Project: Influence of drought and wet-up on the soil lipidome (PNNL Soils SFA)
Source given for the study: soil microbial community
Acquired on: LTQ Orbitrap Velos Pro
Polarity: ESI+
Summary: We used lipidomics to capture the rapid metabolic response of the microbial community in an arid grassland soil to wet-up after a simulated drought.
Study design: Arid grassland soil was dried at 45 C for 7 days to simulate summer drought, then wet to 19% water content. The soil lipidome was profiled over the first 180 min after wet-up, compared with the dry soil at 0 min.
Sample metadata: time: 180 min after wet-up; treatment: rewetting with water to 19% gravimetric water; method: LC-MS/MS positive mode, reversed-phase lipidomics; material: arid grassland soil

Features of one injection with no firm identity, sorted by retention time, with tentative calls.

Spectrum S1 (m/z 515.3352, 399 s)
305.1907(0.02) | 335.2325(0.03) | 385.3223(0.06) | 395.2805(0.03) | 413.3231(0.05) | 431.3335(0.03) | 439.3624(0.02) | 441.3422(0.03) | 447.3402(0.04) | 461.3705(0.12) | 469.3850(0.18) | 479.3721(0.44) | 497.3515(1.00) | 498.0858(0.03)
The ion is C31H47O6+. A better scan would help confirm this. Some main peaks are unassigned, so the spectrum may be mixed.

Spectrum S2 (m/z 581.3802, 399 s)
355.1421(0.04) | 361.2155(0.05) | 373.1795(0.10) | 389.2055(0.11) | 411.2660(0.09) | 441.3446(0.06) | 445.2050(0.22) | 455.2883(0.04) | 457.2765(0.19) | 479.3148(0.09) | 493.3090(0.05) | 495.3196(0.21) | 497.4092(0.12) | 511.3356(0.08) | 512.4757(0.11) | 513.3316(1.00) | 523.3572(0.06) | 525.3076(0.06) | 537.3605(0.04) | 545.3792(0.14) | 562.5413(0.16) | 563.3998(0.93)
Ion formula probably C36H53O6+. Another ion of the same compound would help confirm this. Some main peaks are unassigned, so the spectrum may be mixed.

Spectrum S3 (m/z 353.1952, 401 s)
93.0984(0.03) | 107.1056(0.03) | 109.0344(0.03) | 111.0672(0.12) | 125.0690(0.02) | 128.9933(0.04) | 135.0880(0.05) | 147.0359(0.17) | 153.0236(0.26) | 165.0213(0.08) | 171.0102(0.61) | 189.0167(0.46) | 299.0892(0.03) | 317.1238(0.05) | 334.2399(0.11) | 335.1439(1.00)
The ion is C19H29O6+. A better scan would help confirm this. Some main peaks are unassigned, so the spectrum may be mixed.

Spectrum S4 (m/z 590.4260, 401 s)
121.0645(0.23) "C8H9O+" | 131.0700(0.05) "C6H11O3+" | 133.0858(1.00) | 147.0802(0.11) "C10H11O+" | 149.0958(0.06) "C10H13O+" | 163.1116(0.04) "C11H15O+" | 165.0908(0.32) "C10H13O2+" | 167.1064(0.03) | 175.0963(0.03) | 177.1120(0.26) | 191.1066(0.05) "C12H15O2+" | 193.1223(0.03) | 209.1170(0.13) "C12H17O3+" | 211.1325(0.02) | 221.1385(0.03) | 247.2053(0.48) "C17H27O+" | 273.2208(0.07) "C19H29O+" | 289.2524(0.03) | 291.2314(0.82) "C19H31O2+" | 335.2578(0.06) | 447.2586(0.06) "C22H39O9+" | 573.3996(0.03)
[M+NH4]+ of C31H56O9; a weak lead is CCCCCCCCCc1ccc(OCCOCCOCCOCCOCCOCCOCCOCCO)cc1 or something close to it.
Structure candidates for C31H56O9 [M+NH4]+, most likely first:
  CCCCCCCCCc1ccc(OCCOCCOCCOCCOCCOCCOCCOCCO)cc1 32%
  CCCCCCC(C)(C)c1ccc(OCCOCCOCCOCCOCCOCCOCCOCCO)cc1 6%
  CCC(C)CCC(CC)c1ccc(OCCOCCOCCOCCOCCOCCOCCOCCO)cc1 4%
  CCCCC(CCCC)c1ccc(OCCOCCOCCOCCOCCOCCOCCOCCO)cc1 4%
  CCCCCC(C)(CC)c1ccc(OCCOCCOCCOCCOCCOCCOCCOCCO)cc1 3%
  other 51%

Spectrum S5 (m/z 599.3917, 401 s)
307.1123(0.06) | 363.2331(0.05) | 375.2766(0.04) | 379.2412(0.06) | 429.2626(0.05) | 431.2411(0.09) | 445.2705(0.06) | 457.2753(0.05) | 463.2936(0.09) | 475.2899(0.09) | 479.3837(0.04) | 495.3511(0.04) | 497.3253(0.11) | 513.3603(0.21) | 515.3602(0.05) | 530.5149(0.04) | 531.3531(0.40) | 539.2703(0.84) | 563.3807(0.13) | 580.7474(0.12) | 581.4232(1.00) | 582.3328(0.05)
Ion formula probably C36H55O7+. A better scan would help confirm this. Some main peaks are unassigned, so the spectrum may be mixed.

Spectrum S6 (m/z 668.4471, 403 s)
196.1079(0.28) "C9H14N3O2+" | 200.1432(0.03) | 210.1208(1.00) | 214.0969(0.14) "C12H12N3O+" | 228.1053(0.30) | 441.2542(0.16) | 455.4610(0.08) "C33H59+" | 459.3902(0.13) | 482.4558(0.13) | 541.4121(0.28) "C34H55NO4+•" | 553.4959(0.04) | 554.4777(0.10) | 555.4518(0.13) | 568.4938(0.03) | 600.3793(0.05) | 622.6183(0.05) | 632.5640(0.03) | 639.5952(0.10) | 640.5415(0.26) | 649.5898(0.07) | 650.5027(0.30) | 651.4831(0.03)
[M+H]+ of C35H61N3O9; a weak lead is CCC(C)C1C(=O)OC(C(C)C)C(=O)N(C)C(CC(C)C)C(=O)OC(C(C)C)C(=O)N(C)C(C(C)C)C(=O)OC(C(C)C)C(=O)N1C or something close to it. A better scan would help confirm this.
Structure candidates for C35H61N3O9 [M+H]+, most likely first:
  Enniatin A1, CCC(C)C1C(=O)OC(C(C)C)C(=O)N(C)C(C(C)CC)C(=O)OC(C(C)C)C(=O)N(C)C(C(C)C)C(=O)OC(C(C)C)C(=O)N1C 30%
  CCC(C)C1C(=O)OC(C(C)C)C(=O)N(C)C(CC(C)C)C(=O)OC(C(C)C)C(=O)N(C)C(C(C)C)C(=O)OC(C(C)C)C(=O)N1C 6%
  Enniatin E, CCC(C)C1C(=O)OC(C(C)C)C(=O)N(C)C(C(C)C)C(=O)OC(C(C)C)C(=O)N(C)C(CC(C)C)C(=O)OC(C(C)C)C(=O)N1C 3%
  CCC(C)C1C(=O)OC(C(C)C)C(=O)N(C)C(C(C)C)C(=O)OC(C(C)C)C(=O)N(C)C(C(C)C)C(=O)OC(CC(C)C)C(=O)N1C 3%
  other 58%

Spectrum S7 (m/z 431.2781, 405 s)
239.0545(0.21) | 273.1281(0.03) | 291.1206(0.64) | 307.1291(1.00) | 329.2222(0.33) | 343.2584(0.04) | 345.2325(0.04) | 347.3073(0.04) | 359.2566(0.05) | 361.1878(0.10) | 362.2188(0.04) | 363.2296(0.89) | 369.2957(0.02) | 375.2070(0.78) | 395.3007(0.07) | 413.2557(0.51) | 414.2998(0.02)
The ion is C26H39O5+. A better scan would help confirm this. Some main peaks are unassigned, so the spectrum may be mixed.

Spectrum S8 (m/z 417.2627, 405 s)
249.1160(0.08) | 273.2195(0.07) "C19H29O+" | 287.2175(0.04) | 291.1940(0.11) "C18H27O3+" | 293.1390(1.00) "C16H21O5+" | 305.1972(0.27) | 329.2181(0.06) | 331.2012(0.02) | 347.2186(0.04) | 349.2269(0.19) | 361.2111(0.17) | 373.2890(0.13) | 381.2924(0.05) | 398.2826(0.04) | 399.2818(0.34)
Ion formula probably C25H37O5+. A better scan would help confirm this.
Structure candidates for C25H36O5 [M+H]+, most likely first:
  Colupox b, CC(C)=CCC12CC(C(C)C)OC1=C(CC1OC1(C)C)C(O)=C(C(=O)C(C)C)C2=O 10%
  other 90%

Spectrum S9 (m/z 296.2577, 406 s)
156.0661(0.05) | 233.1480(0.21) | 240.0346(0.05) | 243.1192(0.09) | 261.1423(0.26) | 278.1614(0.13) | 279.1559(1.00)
The ion is C18H34NO2+. A better scan would help confirm this. Some main peaks are unassigned, so the spectrum may be mixed.

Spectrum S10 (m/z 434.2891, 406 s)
95.0853(0.02) | 113.0595(0.05) "C6H9O2+" | 147.1162(0.03) | 187.1477(0.81) "C14H19+" | 200.9003(0.02) | 201.1633(0.04) | 205.1583(0.45) "C14H21O+" | 219.1374(0.16) "C14H19O2+" | 231.1374(0.24) "C15H19O2+" | 237.1475(0.06) "C14H21O3+" | 245.1161(0.03) | 249.1482(1.00) "C15H21O3+" | 261.1447(0.02) | 261.2206(0.02) | 263.1267(0.12) "C15H19O4+" | 287.2000(0.06) "C19H27O2+" | 305.2114(0.12) "C19H29O3+" | 309.1589(0.03) | 310.1600(0.04) | 349.2042(0.03) | 416.2534(0.04) | 416.3538(0.03)
Ion formula probably C25H40NO5+.

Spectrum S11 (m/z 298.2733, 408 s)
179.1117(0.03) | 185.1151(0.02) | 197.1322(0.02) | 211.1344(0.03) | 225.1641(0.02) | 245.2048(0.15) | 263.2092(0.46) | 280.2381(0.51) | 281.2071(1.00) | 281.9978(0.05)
The ion is C18H36NO2+. A better scan would help confirm this. Some main peaks are unassigned, so the spectrum may be mixed.

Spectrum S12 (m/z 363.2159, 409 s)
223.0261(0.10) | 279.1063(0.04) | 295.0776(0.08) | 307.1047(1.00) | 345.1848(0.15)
The ion is C21H31O5+. A better scan would help confirm this. Some main peaks are unassigned, so the spectrum may be mixed.

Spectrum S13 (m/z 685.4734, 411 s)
100.1116(0.06) "C6H14N+" | 186.1491(0.03) | 196.1330(0.39) "C11H18NO2+" | 200.1643(0.09) "C11H22NO2+" | 210.1485(1.00) "C12H20NO2+" | 214.1435(0.22) "C11H20NO3+" | 228.1590(0.58) "C12H22NO3+" | 314.1959(0.07) "C16H28NO5+" | 328.2114(0.12) "C17H30NO5+" | 428.2638(0.03) | 441.2948(0.18) "C23H41N2O6+" | 455.3108(0.07) "C24H43N2O6+" | 513.3503(0.02) | 541.3480(0.28) "C28H49N2O8+" | 555.3635(0.15) "C29H51N2O8+" | 668.4476(0.07) "C35H62N3O9+ loss of NH3"
Likely formula C35H61N3O9 ([M+NH4]+, ion C35H65N4O9+).
Structure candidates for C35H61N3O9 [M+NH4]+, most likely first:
  Enniatin A1, CCC(C)C1C(=O)OC(C(C)C)C(=O)N(C)C(C(C)CC)C(=O)OC(C(C)C)C(=O)N(C)C(C(C)C)C(=O)OC(C(C)C)C(=O)N1C 10%
  CCC(C)C1C(=O)OC(C(C)C)C(=O)N(C)C(CC(C)C)C(=O)OC(C(C)C)C(=O)N(C)C(C(C)C)C(=O)OC(C(C)C)C(=O)N1C 3%
  other 87%

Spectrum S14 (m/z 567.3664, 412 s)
221.0803(0.12) "C12H13O4+" | 275.1273(0.41) "C16H19O4+" | 277.1429(0.21) "C16H21O4+" | 289.1428(0.09) "C17H21O4+" | 293.1375(0.29) "C16H21O5+" | 295.1162(0.18) "C15H19O6+" | 299.1273(0.15) "C18H19O4+" | 339.1587(0.10) "C21H23O4+" | 341.1740(0.16) "C21H25O4+" | 343.1892(0.11) "C21H27O4+" | 355.1899(0.29) "C22H27O4+" | 357.1699(0.39) "C21H25O5+" | 359.1842(0.19) "C21H27O5+" | 373.1996(0.21) "C22H29O5+" | 375.1795(1.00) "C21H27O6+" | 395.2217(0.17) "C25H31O4+" | 413.2309(0.27) "C25H33O5+" | 425.2316(0.09) "C26H33O5+" | 431.2417(0.09) "C25H35O6+" | 443.2424(0.11) "C26H35O6+" | 481.2931(0.13) "C30H41O5+ loss of C5H10O" | 499.3039(0.13) "C30H43O6+ loss of C5H8"
Likely formula C35H50O6 ([M+H]+, ion C35H51O6+).

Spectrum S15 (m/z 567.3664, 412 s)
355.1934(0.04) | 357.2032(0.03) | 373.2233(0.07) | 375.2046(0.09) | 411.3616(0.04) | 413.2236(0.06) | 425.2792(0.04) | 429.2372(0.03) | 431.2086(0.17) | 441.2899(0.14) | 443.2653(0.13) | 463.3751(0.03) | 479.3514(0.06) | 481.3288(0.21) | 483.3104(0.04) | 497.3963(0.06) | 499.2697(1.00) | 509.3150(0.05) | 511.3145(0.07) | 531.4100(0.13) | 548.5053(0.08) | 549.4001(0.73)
The ion is C35H51O6+. A better scan would help confirm this. Some main peaks are unassigned, so the spectrum may be mixed.
